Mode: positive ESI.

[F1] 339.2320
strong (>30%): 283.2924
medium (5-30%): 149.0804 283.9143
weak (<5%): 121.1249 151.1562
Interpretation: The ion is C23H31O2+. This scan alone may not settle the call. Some main peaks are unassigned, so the spectrum may be mixed. RT = 1486 s

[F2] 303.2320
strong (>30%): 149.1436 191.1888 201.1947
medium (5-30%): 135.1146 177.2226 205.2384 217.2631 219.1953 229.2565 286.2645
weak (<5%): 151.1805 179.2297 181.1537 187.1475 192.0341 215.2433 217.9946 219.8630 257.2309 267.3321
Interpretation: Tentative composition C20H31O2+. This scan alone may not settle the call. Some main peaks are unassigned, so the spectrum may be mixed. RT = 1457 s

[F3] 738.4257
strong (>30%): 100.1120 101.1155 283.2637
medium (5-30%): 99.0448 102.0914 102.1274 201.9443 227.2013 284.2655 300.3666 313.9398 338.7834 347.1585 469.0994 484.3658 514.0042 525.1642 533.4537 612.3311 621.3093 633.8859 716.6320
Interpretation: By mass alone: 102.1274 C6H16N+, 100.1120 C6H14N+, 99.0448 C5H7O2+. RT = 1444 s

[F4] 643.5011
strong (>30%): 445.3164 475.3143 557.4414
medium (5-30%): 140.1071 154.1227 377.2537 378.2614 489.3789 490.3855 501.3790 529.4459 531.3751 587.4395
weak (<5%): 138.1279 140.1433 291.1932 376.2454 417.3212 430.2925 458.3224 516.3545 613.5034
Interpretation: Reads as inorganic or metal-containing ion. This scan alone may not settle the call. RT = 1412 s

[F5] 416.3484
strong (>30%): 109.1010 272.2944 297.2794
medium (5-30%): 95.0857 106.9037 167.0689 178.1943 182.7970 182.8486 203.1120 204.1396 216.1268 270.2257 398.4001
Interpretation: Tentative formulas, best first: C27H46NO2+ 0.20. By mass alone: 109.1010 C8H13+, 95.0857 C7H11+. RT = 1461 s

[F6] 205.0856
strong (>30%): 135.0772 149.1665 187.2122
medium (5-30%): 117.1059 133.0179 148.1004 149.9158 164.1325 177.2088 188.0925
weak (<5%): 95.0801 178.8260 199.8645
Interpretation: The ion is C12H13O3+. This scan alone may not settle the call. Some main peaks are unassigned, so the spectrum may be mixed. RT = 1450 s

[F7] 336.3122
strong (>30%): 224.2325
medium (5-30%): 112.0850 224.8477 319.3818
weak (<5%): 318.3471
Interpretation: The ion is C19H38N5+. This scan alone may not settle the call. Some main peaks are unassigned, so the spectrum may be mixed. RT = 1442 s

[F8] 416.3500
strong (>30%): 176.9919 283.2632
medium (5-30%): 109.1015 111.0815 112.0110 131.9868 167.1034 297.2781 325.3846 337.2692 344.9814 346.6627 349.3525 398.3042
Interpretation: By mass alone: 111.0815 C7H11O+, 109.1015 C8H13+. RT = 1370 s

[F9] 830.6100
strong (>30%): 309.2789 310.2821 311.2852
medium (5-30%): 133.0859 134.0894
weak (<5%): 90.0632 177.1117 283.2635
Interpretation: Tentative composition C42H86NO14+. What was isolated is the M+2 isotope of that ion. RT = 1468 s

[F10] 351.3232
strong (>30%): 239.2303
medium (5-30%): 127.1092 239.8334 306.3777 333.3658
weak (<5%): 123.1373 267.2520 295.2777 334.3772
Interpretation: Tentative composition C19H39N6+. This scan alone may not settle the call. Some main peaks are unassigned, so the spectrum may be mixed. RT = 1383 s

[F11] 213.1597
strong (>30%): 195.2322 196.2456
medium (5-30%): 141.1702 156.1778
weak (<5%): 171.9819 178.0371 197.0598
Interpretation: The ion is C11H21N2O2+. This scan alone may not settle the call. Some main peaks are unassigned, so the spectrum may be mixed. RT = 1345 s

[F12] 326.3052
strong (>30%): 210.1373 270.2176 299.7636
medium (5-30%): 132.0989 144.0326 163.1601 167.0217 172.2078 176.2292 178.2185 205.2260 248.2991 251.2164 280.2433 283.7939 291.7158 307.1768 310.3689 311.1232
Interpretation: The ion is C20H40NO2+. Some main peaks are unassigned, so the spectrum may be mixed. RT = 1492 s

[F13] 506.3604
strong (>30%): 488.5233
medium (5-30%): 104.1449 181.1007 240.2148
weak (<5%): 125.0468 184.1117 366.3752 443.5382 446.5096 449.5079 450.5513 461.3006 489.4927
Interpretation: Tentative composition C26H53NO6P+. This scan alone may not settle the call. RT = 1355 s

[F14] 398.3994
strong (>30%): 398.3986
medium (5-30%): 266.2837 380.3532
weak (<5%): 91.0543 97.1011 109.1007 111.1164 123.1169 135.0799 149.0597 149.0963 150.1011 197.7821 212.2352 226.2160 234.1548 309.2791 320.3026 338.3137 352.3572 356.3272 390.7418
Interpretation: Tentative composition C25H52NO2+. This scan alone may not settle the call. RT = 1486 s

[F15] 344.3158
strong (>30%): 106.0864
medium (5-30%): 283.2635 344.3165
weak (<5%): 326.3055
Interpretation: [M+H]+ of C20H41NO3; probably N,N-bis(2-hydroxyethyl)hexadecanamide, CCCCCCCCCCCCCCCC(=O)N(CCO)CCO or a near isomer. Likely class: Fatty Acyls. RT = 1373 s.
Chance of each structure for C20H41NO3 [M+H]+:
  N,N-bis(2-hydroxyethyl)hexadecanamide, CCCCCCCCCCCCCCCC(=O)N(CCO)CCO, p=77%
  not listed, p=23%
Assigned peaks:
  106.0864 C4H12NO2+
  283.2635 C18H35O2+ (loss of C2H7NO)
  326.3055 C20H40NO2+ (loss of H2O)
  344.3165 precursor

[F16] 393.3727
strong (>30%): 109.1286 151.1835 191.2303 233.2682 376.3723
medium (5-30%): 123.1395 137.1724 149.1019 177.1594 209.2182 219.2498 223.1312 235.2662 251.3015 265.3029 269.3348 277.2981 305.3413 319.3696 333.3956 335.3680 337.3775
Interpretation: Tentative composition C26H49O2+. This scan alone may not settle the call. Some main peaks are unassigned, so the spectrum may be mixed. RT = 1404 s

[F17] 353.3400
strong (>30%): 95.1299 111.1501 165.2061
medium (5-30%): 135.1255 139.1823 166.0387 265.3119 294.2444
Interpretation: The ion is C23H45O2+. This scan alone may not settle the call. Some main peaks are unassigned, so the spectrum may be mixed. RT = 1474 s

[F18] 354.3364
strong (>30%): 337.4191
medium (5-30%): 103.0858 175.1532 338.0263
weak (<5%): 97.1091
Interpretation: Tentative composition C22H44NO2+. Some main peaks are unassigned, so the spectrum may be mixed. RT = 1453 s

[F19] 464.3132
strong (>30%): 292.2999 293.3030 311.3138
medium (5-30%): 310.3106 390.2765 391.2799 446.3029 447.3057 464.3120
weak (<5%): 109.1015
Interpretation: The ion is C23H47NO6P+. RT = 1392 s

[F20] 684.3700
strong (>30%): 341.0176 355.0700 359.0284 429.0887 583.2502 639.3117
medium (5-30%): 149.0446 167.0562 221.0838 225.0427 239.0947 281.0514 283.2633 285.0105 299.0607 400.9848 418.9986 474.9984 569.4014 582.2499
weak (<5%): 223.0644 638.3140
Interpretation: Reads as siloxane background ion. RT = 1447 s

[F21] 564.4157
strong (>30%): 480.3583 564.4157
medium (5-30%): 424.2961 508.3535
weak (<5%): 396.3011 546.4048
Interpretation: Tentative composition C35H54N3O3+. RT = 1466 s.
Assigned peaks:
  424.2961 C26H38N3O2+
  480.3583 C30H46N3O2+ (loss of C5H8O)
  508.3535 C31H46N3O3+ (loss of C4H8)
  564.4157 precursor

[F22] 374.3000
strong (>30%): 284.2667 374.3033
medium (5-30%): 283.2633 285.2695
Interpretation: Tentative composition C22H41NNaO2+. This ion alone may not settle the call. RT = 1337 s

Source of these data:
Species: Homo sapiens
Mass spectrometer: LTQ Orbitrap Velos
Material: primary human airway epithelial cells
Method: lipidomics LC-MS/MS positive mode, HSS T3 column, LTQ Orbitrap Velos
Time: 0 h
Treatment: icMERS-CoV infection
Dataset: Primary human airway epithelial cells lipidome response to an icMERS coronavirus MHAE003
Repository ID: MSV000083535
